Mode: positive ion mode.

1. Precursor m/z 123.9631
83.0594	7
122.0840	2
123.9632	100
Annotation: Likely inorganic or metal-containing ion. A better scan would help confirm this. Eluted at 10.2 min.

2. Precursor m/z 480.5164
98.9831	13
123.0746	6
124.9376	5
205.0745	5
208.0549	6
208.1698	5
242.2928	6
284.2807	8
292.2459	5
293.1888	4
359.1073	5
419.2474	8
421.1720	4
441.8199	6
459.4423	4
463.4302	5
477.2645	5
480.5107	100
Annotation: Ion formula probably C32H66NO+. A better scan would help confirm this. Eluted at 9.5 min.

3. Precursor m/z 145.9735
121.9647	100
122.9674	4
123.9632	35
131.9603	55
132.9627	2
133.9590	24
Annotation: Likely inorganic or metal-containing ion. Eluted at 9.9 min.

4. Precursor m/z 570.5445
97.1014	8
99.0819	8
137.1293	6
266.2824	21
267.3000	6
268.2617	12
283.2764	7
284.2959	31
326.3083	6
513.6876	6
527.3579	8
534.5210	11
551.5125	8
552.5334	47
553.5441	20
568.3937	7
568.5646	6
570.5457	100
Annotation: Neutral losses: 2 H2O to 534.5210. Eluted at 9.6 min.

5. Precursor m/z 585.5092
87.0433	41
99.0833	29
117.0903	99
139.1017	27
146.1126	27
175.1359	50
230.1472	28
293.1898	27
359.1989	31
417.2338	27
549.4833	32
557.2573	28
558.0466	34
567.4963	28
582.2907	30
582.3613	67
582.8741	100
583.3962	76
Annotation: Ion formula probably C35H69O6+. A better scan would help confirm this. Some main peaks are unassigned, so the spectrum may be mixed. Eluted at 9.3 min.

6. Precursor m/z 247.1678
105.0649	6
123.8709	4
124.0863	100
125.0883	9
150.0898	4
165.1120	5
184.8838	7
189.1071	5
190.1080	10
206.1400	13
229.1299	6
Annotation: Ion formula probably C12H19N6+. Eluted at 9.5 min.
Peak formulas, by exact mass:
- 124.0863: C6H10N3+ loss of C6H9N3
- 165.1120: C8H13N4+ loss of C4H6N2
- 190.1080: C9H12N5+ loss of C3H7N

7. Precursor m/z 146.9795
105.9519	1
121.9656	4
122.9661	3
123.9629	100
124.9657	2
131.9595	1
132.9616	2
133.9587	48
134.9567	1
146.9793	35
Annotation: Likely inorganic or metal-containing ion. Eluted at 10.1 min.

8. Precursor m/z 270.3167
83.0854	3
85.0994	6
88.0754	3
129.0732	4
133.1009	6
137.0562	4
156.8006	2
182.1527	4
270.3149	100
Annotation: Composition C18H40N+; not identified further. A better scan would help confirm this. Eluted at 9.4 min.

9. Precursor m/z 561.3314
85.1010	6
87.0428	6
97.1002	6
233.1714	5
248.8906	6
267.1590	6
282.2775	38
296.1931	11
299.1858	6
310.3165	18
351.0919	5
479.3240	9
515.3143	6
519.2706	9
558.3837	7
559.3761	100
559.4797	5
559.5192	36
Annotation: Low-mass fragments fit 97.1002 C7H13+, 87.0428 C4H7O2+, 85.1010 C6H13+. Eluted at 9.5 min.

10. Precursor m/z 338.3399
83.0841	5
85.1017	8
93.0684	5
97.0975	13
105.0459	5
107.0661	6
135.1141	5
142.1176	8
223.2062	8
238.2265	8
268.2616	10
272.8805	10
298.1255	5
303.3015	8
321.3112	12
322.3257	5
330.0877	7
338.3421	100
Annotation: Neutral losses: NH3 to 321.3112, H2O + NH3 to 303.3015. Low-mass fragments fit 93.0684 C7H9+, 83.0841 C6H11+. Eluted at 9.2 min.

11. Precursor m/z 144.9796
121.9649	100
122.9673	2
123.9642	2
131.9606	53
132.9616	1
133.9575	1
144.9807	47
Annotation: Likely inorganic or metal-containing ion. Eluted at 9.8 min.

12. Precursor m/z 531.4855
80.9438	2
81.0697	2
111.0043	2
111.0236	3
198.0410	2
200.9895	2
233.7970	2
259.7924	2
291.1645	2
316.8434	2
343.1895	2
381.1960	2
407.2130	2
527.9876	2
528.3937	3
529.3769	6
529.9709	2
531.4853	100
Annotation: Composition C32H64N2NaO2+; not identified further. Another ion of the same compound would help confirm this. Eluted at 9.7 min.

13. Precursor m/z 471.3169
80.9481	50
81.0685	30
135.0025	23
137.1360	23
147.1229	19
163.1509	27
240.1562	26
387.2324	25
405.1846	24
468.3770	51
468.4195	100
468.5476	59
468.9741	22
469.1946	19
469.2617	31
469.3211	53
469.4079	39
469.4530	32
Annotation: Low-mass fragments fit 147.1229 C5H15N4O+, 81.0685 C6H9+. Eluted at 10.0 min.

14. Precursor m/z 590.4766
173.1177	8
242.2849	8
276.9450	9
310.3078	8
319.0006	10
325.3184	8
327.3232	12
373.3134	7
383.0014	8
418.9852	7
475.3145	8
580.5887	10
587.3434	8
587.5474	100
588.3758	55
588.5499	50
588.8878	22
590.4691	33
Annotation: Ion formula probably C34H65NNaO5+. Another ion of the same compound would help confirm this. Some main peaks are unassigned, so the spectrum may be mixed. Eluted at 9.7 min.

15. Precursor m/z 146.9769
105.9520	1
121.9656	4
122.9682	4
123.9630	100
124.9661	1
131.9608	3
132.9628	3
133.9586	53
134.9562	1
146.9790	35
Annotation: Likely inorganic or metal-containing ion. Eluted at 10.2 min.

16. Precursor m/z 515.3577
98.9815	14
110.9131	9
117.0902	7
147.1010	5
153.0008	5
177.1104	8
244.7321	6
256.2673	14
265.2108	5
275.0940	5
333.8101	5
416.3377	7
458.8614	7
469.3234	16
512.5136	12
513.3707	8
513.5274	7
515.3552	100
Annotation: Low-mass fragments fit 147.1010 C7H15O3+. Eluted at 9.4 min.

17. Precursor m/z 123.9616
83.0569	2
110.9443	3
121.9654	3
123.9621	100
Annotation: Likely inorganic or metal-containing ion. A better scan would help confirm this. Eluted at 10.2 min.

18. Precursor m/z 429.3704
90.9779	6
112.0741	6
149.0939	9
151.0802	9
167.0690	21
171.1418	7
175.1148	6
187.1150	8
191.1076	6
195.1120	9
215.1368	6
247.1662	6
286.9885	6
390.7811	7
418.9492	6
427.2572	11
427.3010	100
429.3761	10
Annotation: Composition C29H49O2+; not identified further. A better scan would help confirm this. Some main peaks are unassigned, so the spectrum may be mixed. Eluted at 9.3 min.

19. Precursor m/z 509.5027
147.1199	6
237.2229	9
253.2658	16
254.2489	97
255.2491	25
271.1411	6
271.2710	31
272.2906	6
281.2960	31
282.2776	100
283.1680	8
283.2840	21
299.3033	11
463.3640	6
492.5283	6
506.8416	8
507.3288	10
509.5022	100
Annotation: Ion formula probably C32H65N2O2+. A better scan would help confirm this. Eluted at 9.7 min.

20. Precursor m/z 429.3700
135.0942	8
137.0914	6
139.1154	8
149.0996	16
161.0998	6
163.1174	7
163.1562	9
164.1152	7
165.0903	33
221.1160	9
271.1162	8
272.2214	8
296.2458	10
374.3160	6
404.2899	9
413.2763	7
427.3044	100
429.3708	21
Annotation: Composition C29H49O2+; not identified further. A better scan would help confirm this. Eluted at 9.7 min.

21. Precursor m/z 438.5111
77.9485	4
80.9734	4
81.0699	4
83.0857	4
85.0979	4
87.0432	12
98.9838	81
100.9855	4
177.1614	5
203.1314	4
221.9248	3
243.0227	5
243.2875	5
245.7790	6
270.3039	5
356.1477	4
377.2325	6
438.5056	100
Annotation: Low-mass fragments fit 87.0432 C4H7O2+, 83.0857 C6H11+, 81.0699 C6H9+. Eluted at 9.9 min.

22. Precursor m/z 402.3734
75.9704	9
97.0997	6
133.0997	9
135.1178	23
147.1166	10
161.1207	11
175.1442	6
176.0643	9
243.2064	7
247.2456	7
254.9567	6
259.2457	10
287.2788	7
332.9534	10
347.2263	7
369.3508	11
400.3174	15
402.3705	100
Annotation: Ion formula probably C27H48NO+. A better scan would help confirm this. Eluted at 9.4 min.

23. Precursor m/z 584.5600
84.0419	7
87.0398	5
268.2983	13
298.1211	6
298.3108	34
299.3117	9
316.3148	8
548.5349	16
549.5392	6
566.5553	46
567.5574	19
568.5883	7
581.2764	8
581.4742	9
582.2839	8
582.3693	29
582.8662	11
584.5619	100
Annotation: Neutral losses: 2 H2O to 548.5349. Eluted at 9.9 min.

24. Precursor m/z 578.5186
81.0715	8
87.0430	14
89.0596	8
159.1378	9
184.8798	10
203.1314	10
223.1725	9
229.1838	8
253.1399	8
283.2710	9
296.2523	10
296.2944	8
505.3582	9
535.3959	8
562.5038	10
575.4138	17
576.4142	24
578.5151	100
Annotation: Low-mass fragments fit 89.0596 C4H9O2+, 87.0430 C4H7O2+. Eluted at 9.4 min.

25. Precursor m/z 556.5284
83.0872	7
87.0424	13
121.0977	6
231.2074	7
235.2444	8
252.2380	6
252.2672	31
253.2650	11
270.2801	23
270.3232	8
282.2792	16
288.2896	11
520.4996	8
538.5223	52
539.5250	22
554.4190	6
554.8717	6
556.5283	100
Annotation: Ion formula probably C34H70NO4+. Eluted at 9.3 min.

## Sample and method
Organism: Homo sapiens
Acquired on: maXis impact HD
Material: stool (fecal swab)
Extract: 90% ethanol-water
Method: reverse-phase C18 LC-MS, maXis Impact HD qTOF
Dataset: American Gut Phase 1 - Metabolomics
Keywords: human, stool, fecal, metabolome
